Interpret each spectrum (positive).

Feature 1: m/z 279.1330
116.0699(22)(C5H10NO2+) 119.0480(14)(C8H7O+) 130.0502(13)(C5H8NO3+)
136.0751(100)(C8H10NO+) 137.0752(9) 149.0726(3)
167.0524(3) 167.0816(4) 168.0854(5)
181.0980(5) 213.0864(21)(C9H13N2O4+ loss of C5H6) 214.0898(7)
[M+H]+ of C14H18N2O4; a weak lead is tyrosyl-proline, NC(Cc1ccc(O)cc1)C(=O)N1CCCC1C(=O)O or something close to it. Likely class: Carboxylic acids and derivatives. RT = 175 s.
Candidates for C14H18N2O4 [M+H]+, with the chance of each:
- tyrosyl-proline, NC(Cc1ccc(O)cc1)C(=O)N1CCCC1C(=O)O: 0.37
- something else: 0.63

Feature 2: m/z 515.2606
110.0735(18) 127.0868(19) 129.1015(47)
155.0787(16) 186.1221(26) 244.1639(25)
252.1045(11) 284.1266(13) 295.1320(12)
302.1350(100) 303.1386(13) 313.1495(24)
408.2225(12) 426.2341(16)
Fragments with one fitting formula: 129.1015 C6H13N2O+. RT = 186 s

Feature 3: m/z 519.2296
102.0551(13)(C4H8NO2+) 130.0492(13)(C5H8NO3+) 148.0596(16)(C5H10NO4+)
195.0771(6) 197.1284(41)(C10H17N2O2+) 213.0863(10)(C9H13N2O4+)
215.1392(100) 216.1418(10) 225.1236(15)
241.0822(38) 243.1348(22)(C14H17N3O+•) 244.1316(10)(C15H18NO2+)
259.0930(61)(C13H13N3O3+•) 277.1038(10)(C13H15N3O4+•)
Ion C21H35N4O11+, likely [M+H]+ of C21H34N4O11; structure open. Likely class: Polypeptides. RT = 209 s.
Candidates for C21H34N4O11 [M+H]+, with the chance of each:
- CC(C)CC(NC(=O)C(N)CCC(=O)O)C(=O)NC(CCC(=O)O)C(=O)NC(CCC(=O)O)C(=O)O (in silico): 0.10
- CCC(C)C(NC(=O)C(N)CCC(=O)O)C(=O)NC(CCC(=O)O)C(=O)NC(CCC(=O)O)C(=O)O (in silico): 0.03
- something else: 0.87

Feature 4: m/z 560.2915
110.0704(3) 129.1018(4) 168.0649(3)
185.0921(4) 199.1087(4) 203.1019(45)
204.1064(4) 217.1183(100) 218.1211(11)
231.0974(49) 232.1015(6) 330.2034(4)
Ion C24H42N5O10+, likely [M+H]+ of C24H41N5O10; structure open. RT = 236 s

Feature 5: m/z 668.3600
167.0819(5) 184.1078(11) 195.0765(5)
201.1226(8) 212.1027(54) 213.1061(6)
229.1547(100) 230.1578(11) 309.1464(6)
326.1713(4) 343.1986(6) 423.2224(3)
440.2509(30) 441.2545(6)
Ion C30H50N7O10+, likely [M+H]+ of C30H49N7O10; structure open. RT = 274 s

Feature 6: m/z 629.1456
97.0295(45) 152.0563(100)(C5H6N5O+) 153.0552(10)
174.1295(10) 183.1494(13) 211.1442(17)
212.1503(11) 229.1543(15)(C11H21N2O3+) 244.1309(8)
275.1090(13) 303.1099(14) 323.1598(18)
327.0493(8) 478.0947(12)
Ion C20H26N10O12P+, likely [M+H]+ of C20H25N10O12P; structure open. RT = 436 s.
Candidates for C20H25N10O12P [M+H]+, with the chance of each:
- Nc1nc2c(ncn2C2OC(COP(=O)(O)OC3C(CO)OC(n4cnc5c(=O)[nH]c(N)nc54)C3O)C(O)C2O)c(=O)[nH]1: 0.30
- Nc1nc2c(ncn2C2OC(COP(=O)(O)OC3C(O)C(CO)OC3n3cnc4c(=O)[nH]c(N)nc43)C(O)C2O)c(=O)[nH]1: 0.14
- Nc1nc2c(ncn2C2OC(COP(=O)(O)OCC3OC(n4cnc5c(=O)[nH]c(N)nc54)C(O)C3O)C(O)C2O)c(=O)[nH]1: 0.07
- Nc1nc2c(ncn2C2OC(CO)C(OP(=O)(O)OC3C(CO)OC(n4cnc5c(=O)[nH]c(N)nc54)C3O)C2O)c(=O)[nH]1: 0.05
- something else: 0.44

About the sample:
Organism or sample type: Staphylococcus aureus
MS platform: maXis
Sample: medium: BHI broth, anaerobic; strain: JE2; treatment: monoculture; material: culture supernatant; extract: methanol-water (4:1); time: day 9
Project: C.acnes and S.aureus BHI coculture
